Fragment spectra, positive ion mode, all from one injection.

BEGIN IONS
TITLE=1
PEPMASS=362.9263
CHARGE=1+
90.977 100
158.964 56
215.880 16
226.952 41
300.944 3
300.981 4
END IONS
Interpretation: Reads as inorganic or metal-containing ion. (p = 0.80). Eluted at 8.0 min. Collision energy 40.

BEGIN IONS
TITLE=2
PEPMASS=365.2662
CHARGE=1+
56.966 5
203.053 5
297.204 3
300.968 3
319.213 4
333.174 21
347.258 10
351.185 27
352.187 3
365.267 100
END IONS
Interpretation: Tentative composition C20H38NaO4+. This spectrum alone may not be enough to confirm it. Eluted at 8.0 min. Collision energy 40.

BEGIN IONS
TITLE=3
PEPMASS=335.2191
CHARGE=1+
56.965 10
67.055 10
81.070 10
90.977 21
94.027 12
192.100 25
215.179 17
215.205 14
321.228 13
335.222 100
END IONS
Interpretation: By mass alone: 81.070 C6H9+, 67.055 C5H7+. The spectrum may be mixed. Eluted at 8.0 min. Collision energy 40.

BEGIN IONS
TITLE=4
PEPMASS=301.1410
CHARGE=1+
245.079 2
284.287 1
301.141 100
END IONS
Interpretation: Composition C16H22NaO4+; not identified further. This scan alone may not settle the call. (p = 0.90). Eluted at 8.0 min. Collision energy 40.
Ranked candidates for C16H22O4 [M+Na]+: ditert-butyl benzene-1,4-dicarboxylate, CC(C)(C)OC(=O)c1ccc(C(=O)OC(C)(C)C)cc1 0.11; not listed 0.89
Peaks: 245.079: C12H14NaO4+ (C4H8 lost); 301.141: C16H22NaO4+ (precursor)

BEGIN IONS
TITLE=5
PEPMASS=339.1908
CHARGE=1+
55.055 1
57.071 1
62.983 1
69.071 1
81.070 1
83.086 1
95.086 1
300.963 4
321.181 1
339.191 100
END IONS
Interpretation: Neutral losses: H2O to 321.181. By mass alone: 95.086 C7H11+, 83.086 C6H11+, 81.070 C6H9+, 69.071 C5H9+, 57.071 C4H9+, 55.055 C4H7+. Eluted at 8.0 min. Collision energy 40.

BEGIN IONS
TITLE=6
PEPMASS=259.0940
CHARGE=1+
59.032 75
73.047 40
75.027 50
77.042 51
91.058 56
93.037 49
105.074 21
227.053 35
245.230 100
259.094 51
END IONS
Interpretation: No confident match or formula. The spectrum may be mixed. Eluted at 8.0 min. Collision energy 40.

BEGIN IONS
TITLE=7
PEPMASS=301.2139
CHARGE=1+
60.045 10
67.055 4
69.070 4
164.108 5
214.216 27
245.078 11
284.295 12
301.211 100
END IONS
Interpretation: Composition C18H30NaO2+; not identified further. Another ion of the same compound would help confirm this. The spectrum may be mixed. Eluted at 8.0 min. Collision energy 40.

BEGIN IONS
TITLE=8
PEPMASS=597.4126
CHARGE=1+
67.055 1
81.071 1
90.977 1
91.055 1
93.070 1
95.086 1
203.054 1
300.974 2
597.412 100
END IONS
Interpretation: Composition C35H58NaO6+; not identified further. (p = 0.96). Eluted at 8.0 min. Collision energy 40.
Peaks: 67.055: C5H7+; 81.071: C6H9+; 91.055: C7H7+; 93.070: C7H9+; 95.086: C7H11+; 203.054: C6H12NaO6+; 597.412: C35H58NaO6+ (precursor)

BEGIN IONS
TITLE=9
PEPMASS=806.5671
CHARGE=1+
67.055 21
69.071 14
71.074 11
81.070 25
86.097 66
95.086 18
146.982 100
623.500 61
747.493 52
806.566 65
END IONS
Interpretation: Tentative composition C44H82NNaO8P+. Likely class: Glycerophospholipids. (p = 0.88). Eluted at 8.0 min. Collision energy 40.
Peaks: 67.055: C5H7+; 69.071: C5H9+; 81.070: C6H9+; 86.097: C5H12N+; 95.086: C7H11+; 146.982: C2H5NaO4P+; 747.493: C41H73NaO8P+ (C3H9N lost); 806.566: C44H82NNaO8P+ (precursor)

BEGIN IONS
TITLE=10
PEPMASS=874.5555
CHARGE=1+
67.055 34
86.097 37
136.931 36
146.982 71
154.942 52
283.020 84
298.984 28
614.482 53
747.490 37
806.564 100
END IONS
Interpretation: By mass alone: 86.097 C5H12N+, 67.055 C5H7+. Possible markers: 86.097 (leucine or isoleucine immonium). Eluted at 8.0 min. Collision energy 40.

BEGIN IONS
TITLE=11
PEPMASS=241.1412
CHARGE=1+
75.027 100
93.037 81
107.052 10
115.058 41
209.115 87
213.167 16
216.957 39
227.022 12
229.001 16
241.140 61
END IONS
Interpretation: Neutral losses: CH4O to 209.115. The spectrum may be mixed. Eluted at 8.0 min. Collision energy 40.

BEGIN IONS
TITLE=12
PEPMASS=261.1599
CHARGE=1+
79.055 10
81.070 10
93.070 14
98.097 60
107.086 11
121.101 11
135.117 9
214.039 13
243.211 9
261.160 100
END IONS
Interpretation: C15H21N2O2+; most likely C15H20N2O2 as [M+H]+. No structure assigned. (p = 0.77) The spectrum may be mixed. Eluted at 8.0 min. Collision energy 40.
Peaks: 79.055: C6H7+; 81.070: C6H9+; 93.070: C7H9+; 98.097: C6H12N+; 107.086: C8H11+; 121.101: C9H13+; 135.117: C10H15+; 261.160: C15H21N2O2+ (precursor)

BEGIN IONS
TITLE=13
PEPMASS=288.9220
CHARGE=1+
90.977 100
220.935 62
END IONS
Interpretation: Reads as inorganic or metal-containing ion. (p = 0.80). Eluted at 8.1 min. Collision energy 40.

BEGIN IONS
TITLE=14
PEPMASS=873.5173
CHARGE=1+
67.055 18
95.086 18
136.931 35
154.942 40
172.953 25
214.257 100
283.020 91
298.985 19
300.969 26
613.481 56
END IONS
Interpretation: By mass alone: 95.086 C7H11+, 67.055 C5H7+. Eluted at 8.1 min. Collision energy 40.

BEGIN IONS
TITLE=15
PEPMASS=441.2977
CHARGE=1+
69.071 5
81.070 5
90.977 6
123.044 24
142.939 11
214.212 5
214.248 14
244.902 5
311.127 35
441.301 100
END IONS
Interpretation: By mass alone: 123.044 C7H7O2+, 81.070 C6H9+, 69.071 C5H9+. The spectrum may be mixed. Eluted at 8.1 min. Collision energy 40.

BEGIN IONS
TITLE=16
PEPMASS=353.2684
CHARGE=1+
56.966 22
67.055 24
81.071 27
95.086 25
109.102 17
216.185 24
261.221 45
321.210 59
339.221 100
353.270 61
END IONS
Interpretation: Tentative composition C21H37O4+. Eluted at 8.1 min. Collision energy 40.

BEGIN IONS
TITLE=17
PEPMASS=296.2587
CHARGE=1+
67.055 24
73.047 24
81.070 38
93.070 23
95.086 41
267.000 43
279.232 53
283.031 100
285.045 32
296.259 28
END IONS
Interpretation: Tentative composition C18H34NO2+. This scan alone may not settle the call. (p = 0.84) The spectrum may be mixed. Eluted at 8.1 min. Collision energy 40.
Peaks: 67.055: C5H7+; 81.070: C6H9+; 93.070: C7H9+; 95.086: C7H11+; 279.232: C18H31O2+ (NH3 lost); 296.259: C18H34NO2+ (precursor)

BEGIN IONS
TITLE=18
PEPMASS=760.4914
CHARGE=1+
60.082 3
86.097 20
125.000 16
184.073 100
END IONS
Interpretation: Tentative composition C41H72NNaO8P+. This scan alone may not settle the call. (p = 0.84) The spectrum may be mixed. Eluted at 8.1 min. Collision energy 40.
Peaks: 86.097: C5H12N+

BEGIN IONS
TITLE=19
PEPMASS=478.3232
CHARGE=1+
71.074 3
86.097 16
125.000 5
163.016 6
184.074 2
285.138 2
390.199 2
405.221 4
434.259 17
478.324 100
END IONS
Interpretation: Tentatively CCN=C1C=CC(=C(c2ccc(N(CC)CC)cc2)c2ccc(N(CC)CC)cc2)c2ccccc21 (C33H39N3, [M+H]+). (p = 0.70). Eluted at 8.1 min. Collision energy 40.
Ranked candidates for C33H39N3 [M+H]+: CCN=C1C=CC(=C(c2ccc(N(CC)CC)cc2)c2ccc(N(CC)CC)cc2)c2ccccc21 0.70; not listed 0.30
Peaks: 86.097: C5H12N+; 434.259: C30H32N3+ (C3H8 lost); 478.324: C33H40N3+ (precursor)

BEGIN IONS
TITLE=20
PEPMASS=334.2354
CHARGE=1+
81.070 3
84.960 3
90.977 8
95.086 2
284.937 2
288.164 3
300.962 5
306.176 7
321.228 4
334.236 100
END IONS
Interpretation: By mass alone: 95.086 C7H11+, 81.070 C6H9+. Eluted at 8.1 min. Collision energy 40.

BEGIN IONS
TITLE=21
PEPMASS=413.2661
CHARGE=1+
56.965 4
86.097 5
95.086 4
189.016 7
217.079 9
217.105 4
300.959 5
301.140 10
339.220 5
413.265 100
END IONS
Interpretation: By mass alone: 95.086 C7H11+, 86.097 C5H12N+. Possible markers: 86.097 (leucine or isoleucine immonium). Eluted at 8.1 min. Collision energy 40.

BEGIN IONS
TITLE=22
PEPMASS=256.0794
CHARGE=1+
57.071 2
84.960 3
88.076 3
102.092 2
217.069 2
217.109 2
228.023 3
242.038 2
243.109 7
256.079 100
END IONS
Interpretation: By mass alone: 102.092 C5H12NO+, 88.076 C4H10NO+, 57.071 C4H9+. Eluted at 8.1 min. Collision energy 40.

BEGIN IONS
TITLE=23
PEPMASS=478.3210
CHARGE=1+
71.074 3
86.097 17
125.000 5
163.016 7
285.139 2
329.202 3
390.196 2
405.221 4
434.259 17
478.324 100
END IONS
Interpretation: Tentatively CCN=C1C=CC(=C(c2ccc(N(CC)CC)cc2)c2ccc(N(CC)CC)cc2)c2ccccc21 (C33H39N3, [M+H]+). (p = 0.70). Eluted at 8.1 min. Collision energy 40.
Ranked candidates for C33H39N3 [M+H]+: CCN=C1C=CC(=C(c2ccc(N(CC)CC)cc2)c2ccc(N(CC)CC)cc2)c2ccccc21 0.70; not listed 0.30
Peaks: 86.097: C5H12N+; 285.139: C20H17N2+; 329.202: C23H25N2+; 434.259: C30H32N3+ (C3H8 lost); 478.324: C33H40N3+ (precursor)

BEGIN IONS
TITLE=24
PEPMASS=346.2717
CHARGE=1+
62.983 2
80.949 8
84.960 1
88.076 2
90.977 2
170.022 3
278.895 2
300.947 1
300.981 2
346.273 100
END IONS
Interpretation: Composition C20H37NNaO2+; not identified further. Another ion of the same compound would help confirm this. Eluted at 8.1 min. Collision energy 40.

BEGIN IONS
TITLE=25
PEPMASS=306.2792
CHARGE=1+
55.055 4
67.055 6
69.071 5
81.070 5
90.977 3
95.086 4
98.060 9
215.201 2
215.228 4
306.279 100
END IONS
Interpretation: C20H36NO+; most likely C20H35NO as [M+H]+. No structure assigned. (p = 0.72). Eluted at 8.1 min. Collision energy 40.
Ranked candidates for C20H35NO [M+H]+: 2-[(8Z,11Z)-heptadeca-8,11-dienyl]-4,5-dihydro-1,3-oxazole, CCCCCC=CCC=CCCCCCCCC1=NCCO1 0.30; not listed 0.70
Peaks: 55.055: C4H7+; 67.055: C5H7+; 69.071: C5H9+; 81.070: C6H9+; 95.086: C7H11+; 98.060: C5H8NO+; 306.279: C20H36NO+ (precursor)

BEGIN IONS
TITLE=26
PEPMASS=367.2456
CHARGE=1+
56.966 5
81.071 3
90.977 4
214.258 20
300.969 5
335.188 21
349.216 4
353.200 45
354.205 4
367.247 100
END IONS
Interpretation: Tentative composition C19H36NaO5+. Another ion of the same compound would help confirm this. Eluted at 8.1 min. Collision energy 40.

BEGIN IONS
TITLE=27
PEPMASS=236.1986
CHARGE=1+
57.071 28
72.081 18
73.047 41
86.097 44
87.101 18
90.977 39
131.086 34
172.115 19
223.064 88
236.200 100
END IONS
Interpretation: Composition C13H27NNaO+; not identified further. Another ion of the same compound would help confirm this. Eluted at 8.1 min. Collision energy 40.

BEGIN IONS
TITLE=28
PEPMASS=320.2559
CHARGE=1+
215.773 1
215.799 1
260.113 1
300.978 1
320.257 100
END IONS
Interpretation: Composition C18H35NNaO2+; not identified further. Another ion of the same compound would help confirm this. Eluted at 8.1 min. Collision energy 40.

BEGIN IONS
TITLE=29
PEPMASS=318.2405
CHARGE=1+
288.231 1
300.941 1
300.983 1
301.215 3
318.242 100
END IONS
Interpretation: Tentative composition C18H33NNaO2+. (p = 0.52). Eluted at 8.1 min. Collision energy 40.
Peaks: 288.231: C17H31NNaO+ (CH2O lost); 301.215: C18H30NaO2+ (NH3 lost); 318.242: C18H33NNaO2+ (precursor)

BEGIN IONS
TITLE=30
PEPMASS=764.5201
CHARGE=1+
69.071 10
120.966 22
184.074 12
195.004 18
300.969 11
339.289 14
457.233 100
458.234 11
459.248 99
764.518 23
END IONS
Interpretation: By mass alone: 69.071 C5H9+. Eluted at 8.1 min. Collision energy 40.

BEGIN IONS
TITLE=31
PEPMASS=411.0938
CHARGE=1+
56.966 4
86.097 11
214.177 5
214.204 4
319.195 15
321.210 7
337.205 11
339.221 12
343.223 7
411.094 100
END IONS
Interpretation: By mass alone: 86.097 C5H12N+. Eluted at 8.1 min. Collision energy 40.

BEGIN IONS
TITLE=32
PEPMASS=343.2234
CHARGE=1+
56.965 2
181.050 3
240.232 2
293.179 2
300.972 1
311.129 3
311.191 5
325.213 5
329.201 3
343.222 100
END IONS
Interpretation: Neutral losses: H2O to 325.213. Eluted at 8.1 min. Collision energy 40.

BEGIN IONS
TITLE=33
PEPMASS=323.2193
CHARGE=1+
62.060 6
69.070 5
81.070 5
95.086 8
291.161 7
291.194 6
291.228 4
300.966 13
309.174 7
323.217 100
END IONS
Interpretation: Composition C17H32NaO4+; not identified further. Another ion of the same compound would help confirm this. The spectrum may be mixed. Eluted at 8.1 min. Collision energy 40.

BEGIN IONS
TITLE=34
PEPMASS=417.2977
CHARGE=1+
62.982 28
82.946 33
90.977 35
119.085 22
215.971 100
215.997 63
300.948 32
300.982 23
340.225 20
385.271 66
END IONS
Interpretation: Neutral losses: CH4O to 385.271. By mass alone: 119.085 C9H11+. Eluted at 8.1 min. Collision energy 40.

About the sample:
Source: Triticum aestivum
MS platform: Thermo Q Exactive HF-X Orbitrap
This injection: strain: Zhoumai 22; material: grain; extract: 80% methanol; method: positive polarity, C18; sample source: wheat grains; chromatography: Reversed phase; Thermo Hypersil GOLD C18 (100 x 2.1mm, 1.9um)
Dataset: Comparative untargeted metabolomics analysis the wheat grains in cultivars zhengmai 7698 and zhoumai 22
